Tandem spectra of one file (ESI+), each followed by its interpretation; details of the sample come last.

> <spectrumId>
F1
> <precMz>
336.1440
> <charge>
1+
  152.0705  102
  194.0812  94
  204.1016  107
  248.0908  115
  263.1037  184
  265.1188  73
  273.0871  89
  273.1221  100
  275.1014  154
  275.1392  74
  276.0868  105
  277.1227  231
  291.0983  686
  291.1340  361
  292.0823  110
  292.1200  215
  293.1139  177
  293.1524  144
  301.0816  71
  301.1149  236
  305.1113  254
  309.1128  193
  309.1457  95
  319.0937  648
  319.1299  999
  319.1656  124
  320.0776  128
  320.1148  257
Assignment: Neutral losses: C5H8O4 to 204.1016. By mass alone: 152.0705 C8H10NO2+. It comes off at 1.0 min.

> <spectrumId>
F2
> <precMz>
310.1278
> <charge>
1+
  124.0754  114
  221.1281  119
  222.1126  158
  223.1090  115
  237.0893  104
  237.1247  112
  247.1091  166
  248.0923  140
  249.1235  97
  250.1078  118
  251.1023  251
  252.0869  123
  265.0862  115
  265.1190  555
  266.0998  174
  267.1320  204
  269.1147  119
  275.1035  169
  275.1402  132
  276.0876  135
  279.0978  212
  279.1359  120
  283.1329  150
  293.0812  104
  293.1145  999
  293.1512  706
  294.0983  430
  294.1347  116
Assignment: By mass alone: 124.0754 C7H10NO+. It comes off at 2.1 min.

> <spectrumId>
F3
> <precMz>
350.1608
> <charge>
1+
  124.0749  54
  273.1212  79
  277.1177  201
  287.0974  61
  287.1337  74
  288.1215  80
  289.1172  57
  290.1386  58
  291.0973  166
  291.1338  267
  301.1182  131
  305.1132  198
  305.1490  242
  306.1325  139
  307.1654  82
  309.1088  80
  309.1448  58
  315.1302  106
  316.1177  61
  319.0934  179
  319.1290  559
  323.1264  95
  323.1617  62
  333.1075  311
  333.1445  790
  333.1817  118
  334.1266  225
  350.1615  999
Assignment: By mass alone: 124.0749 C7H10NO+. It comes off at 3.1 min.

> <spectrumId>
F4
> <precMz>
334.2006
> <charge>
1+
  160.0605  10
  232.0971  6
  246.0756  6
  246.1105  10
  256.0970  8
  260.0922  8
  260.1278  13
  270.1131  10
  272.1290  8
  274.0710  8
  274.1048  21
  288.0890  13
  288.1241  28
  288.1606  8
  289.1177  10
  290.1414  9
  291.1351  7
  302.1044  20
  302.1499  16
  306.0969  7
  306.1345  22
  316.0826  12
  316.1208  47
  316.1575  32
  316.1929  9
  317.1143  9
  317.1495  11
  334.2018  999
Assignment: Tentative composition C19H28NO4+. This spectrum alone may not be enough to confirm it. It comes off at 3.2 min.

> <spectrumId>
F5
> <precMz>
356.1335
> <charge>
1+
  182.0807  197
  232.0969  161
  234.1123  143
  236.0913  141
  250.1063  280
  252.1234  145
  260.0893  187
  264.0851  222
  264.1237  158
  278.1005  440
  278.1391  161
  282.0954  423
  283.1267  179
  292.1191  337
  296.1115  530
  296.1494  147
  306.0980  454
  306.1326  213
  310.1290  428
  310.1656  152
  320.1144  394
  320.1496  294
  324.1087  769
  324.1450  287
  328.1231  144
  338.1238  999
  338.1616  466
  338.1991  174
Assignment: Neutral losses: C2H4O2 to 296.1115. It comes off at 3.5 min.

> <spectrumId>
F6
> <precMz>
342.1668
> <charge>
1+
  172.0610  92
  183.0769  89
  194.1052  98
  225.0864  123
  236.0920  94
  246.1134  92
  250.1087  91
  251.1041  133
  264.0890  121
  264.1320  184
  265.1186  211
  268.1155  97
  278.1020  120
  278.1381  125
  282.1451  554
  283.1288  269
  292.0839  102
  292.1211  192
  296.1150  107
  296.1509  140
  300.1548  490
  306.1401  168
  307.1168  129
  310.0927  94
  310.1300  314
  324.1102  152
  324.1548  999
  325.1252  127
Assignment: Neutral losses: H2O to 324.1548, C2H2O to 300.1548, C2H4O2 to 282.1451, C3H9NO2 to 251.1041. Formula candidates: C13H29NO7P+ 0.51; C16H20N7O2+ 0.44. The first would be C13H28NO7P as [M+H]+. If C13H29NO7P+: main product ions: 324.1548 C13H27NO6P+, 300.1548 C11H27NO6P+, 283.1288 C11H24O6P+, 282.1451 C11H25NO5P+, 265.1186 C11H22O5P+, 251.1041 C10H20O5P+, 183.0769 C6H16O4P+. It comes off at 3.7 min.

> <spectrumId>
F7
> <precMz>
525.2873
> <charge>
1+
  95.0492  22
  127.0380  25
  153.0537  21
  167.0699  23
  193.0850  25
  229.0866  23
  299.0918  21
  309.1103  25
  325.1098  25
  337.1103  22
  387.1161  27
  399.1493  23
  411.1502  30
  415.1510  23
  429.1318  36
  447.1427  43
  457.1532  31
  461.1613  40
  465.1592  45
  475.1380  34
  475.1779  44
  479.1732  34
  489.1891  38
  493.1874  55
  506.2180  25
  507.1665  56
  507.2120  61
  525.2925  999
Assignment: By mass alone: 167.0699 C9H11O3+, 153.0537 C8H9O3+, 95.0492 C6H7O+. It comes off at 3.8 min.

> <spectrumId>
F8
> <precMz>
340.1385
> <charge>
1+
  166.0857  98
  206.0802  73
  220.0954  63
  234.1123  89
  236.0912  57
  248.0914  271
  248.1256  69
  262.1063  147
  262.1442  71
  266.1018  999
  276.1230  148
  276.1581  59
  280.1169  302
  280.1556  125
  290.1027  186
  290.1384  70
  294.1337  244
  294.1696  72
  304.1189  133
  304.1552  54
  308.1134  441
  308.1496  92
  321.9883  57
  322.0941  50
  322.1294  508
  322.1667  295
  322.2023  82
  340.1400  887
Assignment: Neutral losses: C2H4O2 to 280.1169, CH2O2 + H2O to 276.1230. It comes off at 3.8 min.

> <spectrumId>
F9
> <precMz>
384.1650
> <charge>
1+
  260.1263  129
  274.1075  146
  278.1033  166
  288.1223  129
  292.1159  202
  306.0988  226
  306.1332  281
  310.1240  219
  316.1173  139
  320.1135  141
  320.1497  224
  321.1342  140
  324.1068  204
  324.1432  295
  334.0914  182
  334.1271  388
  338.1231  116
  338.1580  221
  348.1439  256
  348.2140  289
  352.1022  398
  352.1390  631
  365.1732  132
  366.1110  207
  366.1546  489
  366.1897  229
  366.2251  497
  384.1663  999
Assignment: Tentative composition C18H26NO8+. Confidence 0.65. It comes off at 3.9 min.
Peak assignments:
384.1663 C18H26NO8+ precursor
366.1546 C18H24NO7+
352.1390 C17H22NO7+
348.1439 C18H22NO6+
338.1580 C17H24NO6+
338.1231 C16H20NO7+
334.1271 C17H20NO6+
324.1432 C16H22NO6+
324.1068 C15H18NO7+
316.1173 C17H18NO5+
306.1332 C16H20NO5+
292.1159 C15H18NO5+
288.1223 C16H18NO4+
260.1263 C15H18NO3+

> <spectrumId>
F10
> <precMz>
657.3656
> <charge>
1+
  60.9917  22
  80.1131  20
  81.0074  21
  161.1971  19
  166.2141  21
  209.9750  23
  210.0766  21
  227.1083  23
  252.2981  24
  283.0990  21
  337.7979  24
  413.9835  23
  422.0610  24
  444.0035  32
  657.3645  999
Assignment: Tentative composition C28H58NaO15+. Another ion of the same compound would help confirm this. It comes off at 4.2 min.

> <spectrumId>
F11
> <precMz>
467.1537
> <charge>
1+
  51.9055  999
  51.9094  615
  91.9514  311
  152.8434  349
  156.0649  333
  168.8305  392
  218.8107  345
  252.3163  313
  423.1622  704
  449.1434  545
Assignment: Tentative composition C22H27O11+. This scan alone may not settle the call. It comes off at 4.9 min.

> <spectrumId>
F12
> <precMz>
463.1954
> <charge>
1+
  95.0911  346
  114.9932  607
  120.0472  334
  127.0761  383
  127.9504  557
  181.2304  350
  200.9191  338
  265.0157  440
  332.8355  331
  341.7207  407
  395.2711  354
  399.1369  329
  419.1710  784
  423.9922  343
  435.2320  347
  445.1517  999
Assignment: Composition C24H31O9+; not identified further. This scan alone may not settle the call. It comes off at 5.2 min.

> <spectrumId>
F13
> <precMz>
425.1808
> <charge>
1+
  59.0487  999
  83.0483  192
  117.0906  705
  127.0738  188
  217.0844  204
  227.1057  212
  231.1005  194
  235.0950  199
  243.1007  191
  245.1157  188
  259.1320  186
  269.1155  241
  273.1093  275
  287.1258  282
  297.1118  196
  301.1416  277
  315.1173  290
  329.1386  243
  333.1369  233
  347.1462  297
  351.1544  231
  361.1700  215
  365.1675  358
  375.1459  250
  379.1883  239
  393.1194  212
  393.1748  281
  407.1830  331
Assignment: Tentative composition C21H29O9+. Another ion of the same compound would help confirm this. Confidence 0.61. It comes off at 6.3 min.
Peak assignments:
347.1462 C19H23O6+
301.1416 C18H21O4+
297.1118 C18H17O4+
287.1258 C17H19O4+
259.1320 C16H19O3+
245.1157 C15H17O3+
243.1007 C15H15O3+
235.0950 C13H15O4+
231.1005 C14H15O3+
227.1057 C15H15O2+
217.0844 C13H13O3+
127.0738 C7H11O2+
117.0906 C6H13O2+
83.0483 C5H7O+
59.0487 C3H7O+

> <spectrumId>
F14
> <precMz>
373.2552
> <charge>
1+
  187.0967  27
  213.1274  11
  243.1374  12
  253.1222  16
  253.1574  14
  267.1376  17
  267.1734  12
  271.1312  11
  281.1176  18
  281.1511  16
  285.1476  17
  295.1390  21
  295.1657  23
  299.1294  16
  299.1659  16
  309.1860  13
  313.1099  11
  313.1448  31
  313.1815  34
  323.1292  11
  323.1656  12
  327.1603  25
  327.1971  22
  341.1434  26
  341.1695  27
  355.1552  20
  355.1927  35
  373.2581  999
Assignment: No confident match or formula. It comes off at 8.0 min.

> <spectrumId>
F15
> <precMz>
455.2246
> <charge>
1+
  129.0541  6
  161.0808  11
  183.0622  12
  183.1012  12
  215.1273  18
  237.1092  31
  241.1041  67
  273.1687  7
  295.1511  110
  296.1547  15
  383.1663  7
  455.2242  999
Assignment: Tentative composition C21H36NaO9+. Confidence 0.59. It comes off at 8.0 min.
Peak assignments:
455.2242 C21H36NaO9+ precursor
383.1663 C17H28NaO8+
295.1511 C14H24NaO5+
273.1687 C14H25O5+
241.1041 C10H18NaO5+
237.1092 C11H18NaO4+
215.1273 C11H19O4+
183.1012 C10H15O3+
183.0622 C7H12NaO4+
161.0808 C7H13O4+
129.0541 C6H9O3+

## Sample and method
Source given for the study: environmental samples
Instrument: Q Exactive
Study design: Deep (>500 m) Pacific Ocean seawater samples from several sites were analysed for refractory dissolved organic matter by untargeted mass spectrometry. The design is descriptive across sampling sites, with blanks and standards as controls.
Material: deep seawater dissolved organic matter
Setting: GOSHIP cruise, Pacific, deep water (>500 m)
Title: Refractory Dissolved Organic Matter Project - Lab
Keywords: dissolved organic matter
Repository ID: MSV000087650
